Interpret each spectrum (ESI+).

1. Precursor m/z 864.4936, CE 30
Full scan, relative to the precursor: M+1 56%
753.3688 543
184.0724 999
162.9563 812 C2H5KO4P+
Probably PC 40:10, C48H76NO8P, as [M+K]+. Another ion of the same compound would help confirm this. Observed at 402 s.

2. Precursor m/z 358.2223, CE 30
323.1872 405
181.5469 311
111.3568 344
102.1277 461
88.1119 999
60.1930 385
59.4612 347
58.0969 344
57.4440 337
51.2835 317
Best ion formula, uncertain: C18H32NO6+. Another ion of the same compound would help confirm this. Some main peaks are unassigned, so the spectrum may be mixed. The spectrum may be mixed. Observed at 403 s.

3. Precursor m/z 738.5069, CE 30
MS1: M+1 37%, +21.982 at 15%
184.0730 999 C5H15NO4P+
Best ion formula, uncertain: C41H73NO8P+. Observed at 402 s.

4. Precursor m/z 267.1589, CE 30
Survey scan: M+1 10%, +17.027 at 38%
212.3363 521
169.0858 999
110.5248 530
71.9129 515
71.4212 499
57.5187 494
The ion is C15H23O4+. A better scan would help confirm this. Some main peaks are unassigned, so the spectrum may be mixed. Observed at 402 s.

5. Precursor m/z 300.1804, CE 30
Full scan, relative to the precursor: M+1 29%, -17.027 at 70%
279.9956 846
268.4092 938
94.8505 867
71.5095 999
Best ion formula, uncertain: C15H26NO5+. A better scan would help confirm this. Some main peaks are unassigned, so the spectrum may be mixed. Observed at 402 s.

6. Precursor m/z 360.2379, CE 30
150.9663 323
123.0799 533 C8H11O+
97.0648 372 C6H9O+
88.1119 999 C5H14N+
82.0627 287
63.9900 336
Best ion formula, uncertain: C18H34NO6+. A better scan would help confirm this. The spectrum may be mixed. Observed at 402 s.

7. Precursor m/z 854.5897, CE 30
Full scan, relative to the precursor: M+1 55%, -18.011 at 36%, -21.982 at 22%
257.6896 50
185.0768 128
184.0733 999 C5H15NO4P+
99.3125 50
97.8009 53
93.9767 62
Tentatively the lipid PS 41:4 (C47H84NO10P, [M+H]+). A better scan would help confirm this. Observed at 402 s.

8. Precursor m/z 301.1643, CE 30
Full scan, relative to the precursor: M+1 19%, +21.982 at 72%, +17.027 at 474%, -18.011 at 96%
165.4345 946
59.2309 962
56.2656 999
Best ion formula, uncertain: C15H25O6+. Another ion of the same compound would help confirm this. Some main peaks are unassigned, so the spectrum may be mixed. Observed at 402 s.

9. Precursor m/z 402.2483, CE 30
132.2729 311
102.1276 372 C6H16N+
88.1119 999 C5H14N+
51.6118 297
Best ion formula, uncertain: C20H36NO7+. Another ion of the same compound would help confirm this. The spectrum may be mixed. Observed at 403 s.

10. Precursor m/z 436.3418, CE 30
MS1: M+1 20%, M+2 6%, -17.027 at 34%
167.0335 216 C8H7O4+
149.0231 999 C8H5O3+
94.1832 112
71.0854 124 C5H11+
66.5298 108
C26H46NO4+; most likely C26H42O4 as [M+NH4]+. No structure assigned. Observed at 401 s.
Chance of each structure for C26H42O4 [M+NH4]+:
  Dinonyl phthalate, CCCCCCCCCOC(=O)c1ccccc1C(=O)OCCCCCCCCC 11%
  Octyl decyl phthalate, CCCCCCCCCCOC(=O)c1ccccc1C(=O)OCCCCCCCC 5%
  1-O-heptyl 2-O-undecyl benzene-1,2-dicarboxylate, CCCCCCCCCCCOC(=O)c1ccccc1C(=O)OCCCCCCC 4%
  bis(2-ethylheptyl) benzene-1,2-dicarboxylate, CCCCCC(CC)COC(=O)c1ccccc1C(=O)OCC(CC)CCCCC 3%
  none of these 77%

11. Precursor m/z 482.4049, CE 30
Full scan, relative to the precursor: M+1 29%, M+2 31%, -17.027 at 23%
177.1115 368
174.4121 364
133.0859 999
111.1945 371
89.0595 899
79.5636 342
C25H56NO7+; most likely C25H52O7 as [M+NH4]+. No structure assigned. Class: Organooxygen compounds. A better scan would help confirm this. Observed at 402 s.
Chance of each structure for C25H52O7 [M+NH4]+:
  CCCCCCCCCCCCCOCCOCCOCCOCCOCCOCCO 30%
  CCCCCCCCCCCC(C)OCCOCCOCCOCCOCCOCCO (in silico) 4%
  CC(C)CCCCCCCCCCOCCOCCOCCOCCOCCOCCO 3%
  none of these 63%

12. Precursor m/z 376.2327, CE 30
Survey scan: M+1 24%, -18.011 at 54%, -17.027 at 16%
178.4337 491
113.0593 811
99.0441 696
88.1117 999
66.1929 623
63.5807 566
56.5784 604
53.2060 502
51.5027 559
Best ion formula, uncertain: C18H34NO7+. A better scan would help confirm this. Some main peaks are unassigned, so the spectrum may be mixed. Observed at 402 s.

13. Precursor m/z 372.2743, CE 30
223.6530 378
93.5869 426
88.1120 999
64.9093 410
Best ion formula, uncertain: C20H38NO5+. A better scan would help confirm this. Some main peaks are unassigned, so the spectrum may be mixed. The spectrum may be mixed. Observed at 402 s.

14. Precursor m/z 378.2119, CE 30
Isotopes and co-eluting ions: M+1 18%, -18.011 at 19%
157.0857 115 C8H13O3+
142.0987 188
141.0908 335 C8H13O2+
139.0753 120 C8H11O2+
137.0953 157 C9H13O+
131.0701 241 C6H11O3+
123.0800 447 C8H11O+
121.1012 138 C9H13+
115.0750 392 C6H11O2+
113.0594 418 C6H9O2+
111.0800 351 C7H11O+
109.1007 145 C8H13+
109.0645 161 C7H9O+
101.0593 404 C5H9O2+
99.0804 136 C6H11O+
99.0438 999 C5H7O2+
97.0645 917 C6H9O+
95.0852 197 C7H11+
95.0489 130 C6H7O+
89.0594 94 C4H9O2+
88.1117 372
87.0440 171 C4H7O2+
85.0646 308 C5H9O+
85.0283 104 C4H5O2+
83.0491 127 C5H7O+
81.0698 118 C6H9+
74.0963 424
73.0647 197 C4H9O+
71.0490 326 C4H7O+
69.0697 164 C5H9+
69.0332 154 C4H5O+
60.0807 169
59.0602 285
59.0491 284 C3H7O+
57.0334 491 C3H5O+
55.0541 282 C4H7+
The ion is C17H32NO8+. A better scan would help confirm this. Observed at 401 s.

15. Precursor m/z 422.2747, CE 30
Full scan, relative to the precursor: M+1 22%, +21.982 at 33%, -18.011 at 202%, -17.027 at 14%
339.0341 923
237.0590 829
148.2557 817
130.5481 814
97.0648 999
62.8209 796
Best ion formula, uncertain: C20H40NO8+. Another ion of the same compound would help confirm this. Some main peaks are unassigned, so the spectrum may be mixed. Observed at 402 s.

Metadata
Organism: Caenorhabditis elegans
Instrument: Thermo Orbitrap ID-X Tribrid
This injection: genotype: osm-8(dr170) mutant; medium: NGM plates with OP50, 51 mM NaCl; material: whole worms (day 1 adults); time: day 1 adult; method: positive mode lipidomics, C18; chromatography: Reversed phase; Thermo Accucore Vanquish C18+ UHPLC (100 x 2.1mm, 1.5um)
Data set: Soma to neuron communication links stress adaptation to stress avoidance behavior
